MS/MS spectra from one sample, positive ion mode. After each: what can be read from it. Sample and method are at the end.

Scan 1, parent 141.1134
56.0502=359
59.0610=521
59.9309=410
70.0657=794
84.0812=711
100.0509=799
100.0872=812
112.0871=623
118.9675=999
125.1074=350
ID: Composition C6H13N4+; not identified further. RT 720 s.
Assigned peaks: 56.0502 C3H6N+ (C3H7N3 lost); 59.0610 C2H7N2+ (C4H6N2 lost); 70.0657 C4H8N+ (C2H5N3 lost); 84.0812 C5H10N+ (CH3N3 lost); 100.0872 C4H10N3+ (C2H3N lost); 112.0871 C5H10N3+ (CH3N lost)

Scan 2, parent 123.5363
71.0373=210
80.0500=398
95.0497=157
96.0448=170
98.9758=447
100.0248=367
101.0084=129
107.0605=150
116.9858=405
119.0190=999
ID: No formula scored well. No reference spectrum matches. RT 45 s.

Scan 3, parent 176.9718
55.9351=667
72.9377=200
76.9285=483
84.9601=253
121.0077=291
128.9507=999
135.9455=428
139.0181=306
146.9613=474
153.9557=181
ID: Reads as inorganic or metal-containing ion. RT 89 s.

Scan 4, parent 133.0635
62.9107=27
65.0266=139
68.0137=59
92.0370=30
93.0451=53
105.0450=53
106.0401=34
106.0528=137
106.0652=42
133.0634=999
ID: Precursor loses HCN to 106.0528. Small ions: 106.0401 C5H4N3+, 105.0450 C6H5N2+, 93.0451 C5H5N2+. No formula scored well. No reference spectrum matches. RT 628 s.

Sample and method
Instrument: Q Exactive Plus
Method: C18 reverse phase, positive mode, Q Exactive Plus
Setting: city: Gilbertsville
Extract: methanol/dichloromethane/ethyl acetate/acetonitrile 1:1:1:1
State: PA
Material: backyard soil
Project: Universtiy of Oklahoma USA soils 2019
MassIVE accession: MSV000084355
